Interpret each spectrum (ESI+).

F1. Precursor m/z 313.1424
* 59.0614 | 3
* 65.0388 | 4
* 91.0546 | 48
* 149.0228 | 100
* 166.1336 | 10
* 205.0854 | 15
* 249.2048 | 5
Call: [M+H]+ of C19H20O4; probably Benzyl butyl phthalate, CCCCOC(=O)c1ccccc1C(=O)OCc1ccccc1 or a near isomer. Confidence 0.80. Elutes at 402 s.
Candidates for C19H20O4 [M+H]+, with the chance of each: Benzyl butyl phthalate, CCCCOC(=O)c1ccccc1C(=O)OCc1ccccc1: 0.44 | not listed: 0.56
Annotated peaks: m/z 205.0854 C12H13O3+ (loss of C7H8O) | m/z 149.0228 C8H5O3+ (loss of C11H16O) | m/z 91.0546 C7H7+ | m/z 65.0388 C5H5+

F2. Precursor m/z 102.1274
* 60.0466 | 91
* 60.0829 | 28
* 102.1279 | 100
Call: Best ion formula, uncertain: C6H16N+. Elutes at 387 s.

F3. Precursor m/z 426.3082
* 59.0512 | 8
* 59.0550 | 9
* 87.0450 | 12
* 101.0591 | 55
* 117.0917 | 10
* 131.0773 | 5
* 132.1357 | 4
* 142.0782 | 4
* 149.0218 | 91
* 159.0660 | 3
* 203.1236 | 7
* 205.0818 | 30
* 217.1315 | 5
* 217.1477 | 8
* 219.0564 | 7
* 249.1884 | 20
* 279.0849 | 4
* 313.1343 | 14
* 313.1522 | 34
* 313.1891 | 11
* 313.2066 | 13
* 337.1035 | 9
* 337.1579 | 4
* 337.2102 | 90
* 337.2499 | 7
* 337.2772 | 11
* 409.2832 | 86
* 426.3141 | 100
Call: Low-mass fragments fit 117.0917 C6H13O2+, 87.0450 C4H7O2+. Candidate ion formulas, none certain: C24H41N3NaO2+ (65% of fragment height). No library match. Elutes at 402 s.

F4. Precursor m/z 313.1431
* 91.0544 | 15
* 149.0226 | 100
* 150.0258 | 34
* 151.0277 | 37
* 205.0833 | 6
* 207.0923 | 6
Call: [M+H]+ of C19H20O4; probably Benzyl butyl phthalate, CCCCOC(=O)c1ccccc1C(=O)OCc1ccccc1 or a near isomer. Confidence 0.79. Elutes at 382 s.
Candidates for C19H20O4 [M+H]+, with the chance of each: Benzyl butyl phthalate, CCCCOC(=O)c1ccccc1C(=O)OCc1ccccc1: 0.19 | 1-O-butyl 2-O-(3-methylphenyl) benzene-1,2-dicarboxylate, CCCCOC(=O)c1ccccc1C(=O)Oc1cccc(C)c1: 0.06 | 1-O-butyl 2-O-(2-methylphenyl) benzene-1,2-dicarboxylate, CCCCOC(=O)c1ccccc1C(=O)Oc1ccccc1C: 0.03 | not listed: 0.72
Annotated peaks: m/z 149.0226 C8H5O3+ (loss of C11H16O) | m/z 91.0544 C7H7+

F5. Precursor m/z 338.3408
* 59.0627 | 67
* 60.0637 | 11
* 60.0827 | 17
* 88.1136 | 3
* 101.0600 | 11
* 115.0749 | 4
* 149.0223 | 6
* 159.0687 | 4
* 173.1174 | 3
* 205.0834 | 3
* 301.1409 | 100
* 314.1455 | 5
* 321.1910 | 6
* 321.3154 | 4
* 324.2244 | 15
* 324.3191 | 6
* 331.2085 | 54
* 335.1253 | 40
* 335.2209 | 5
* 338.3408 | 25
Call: Best ion formula, uncertain: C22H44NO+. The call may need more than this one scan. Some main peaks are unassigned, so the spectrum may be mixed. Elutes at 396 s.

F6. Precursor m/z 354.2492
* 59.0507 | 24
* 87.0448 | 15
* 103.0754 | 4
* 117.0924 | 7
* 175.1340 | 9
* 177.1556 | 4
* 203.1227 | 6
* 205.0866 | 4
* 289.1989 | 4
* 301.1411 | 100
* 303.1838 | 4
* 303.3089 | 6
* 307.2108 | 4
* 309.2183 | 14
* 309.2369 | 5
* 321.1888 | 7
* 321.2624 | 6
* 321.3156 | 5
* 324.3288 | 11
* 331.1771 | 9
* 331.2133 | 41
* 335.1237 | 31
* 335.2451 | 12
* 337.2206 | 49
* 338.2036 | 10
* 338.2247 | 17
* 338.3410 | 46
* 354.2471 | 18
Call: Ion formula C16H36NO7+; adduct and structure open. A better scan would help confirm this. Some main peaks are unassigned, so the spectrum may be mixed. Elutes at 396 s.

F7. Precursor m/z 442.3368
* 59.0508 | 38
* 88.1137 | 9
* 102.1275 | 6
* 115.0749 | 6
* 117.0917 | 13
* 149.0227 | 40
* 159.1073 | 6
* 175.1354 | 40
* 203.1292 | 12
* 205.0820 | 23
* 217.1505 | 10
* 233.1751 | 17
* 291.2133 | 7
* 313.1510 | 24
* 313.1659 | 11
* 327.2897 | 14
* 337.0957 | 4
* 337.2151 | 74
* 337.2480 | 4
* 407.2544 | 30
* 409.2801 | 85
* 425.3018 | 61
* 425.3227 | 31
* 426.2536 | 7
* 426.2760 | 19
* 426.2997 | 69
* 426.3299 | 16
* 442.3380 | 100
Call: Best ion formula, uncertain: C21H48NO8+. The call may need more than this one scan. Some main peaks are unassigned, so the spectrum may be mixed. Elutes at 403 s.

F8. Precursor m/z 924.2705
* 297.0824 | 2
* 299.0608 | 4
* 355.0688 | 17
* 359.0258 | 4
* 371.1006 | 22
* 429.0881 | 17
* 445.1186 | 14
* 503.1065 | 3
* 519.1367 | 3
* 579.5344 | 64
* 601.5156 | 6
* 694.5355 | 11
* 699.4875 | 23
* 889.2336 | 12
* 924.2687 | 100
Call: Likely siloxane background ion. A better scan would help confirm this. Confidence 0.93. Elutes at 404 s.

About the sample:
Organism: Mus musculus
Run details: method: QTOF positive mode; run type: standard; material: lipid standards
Data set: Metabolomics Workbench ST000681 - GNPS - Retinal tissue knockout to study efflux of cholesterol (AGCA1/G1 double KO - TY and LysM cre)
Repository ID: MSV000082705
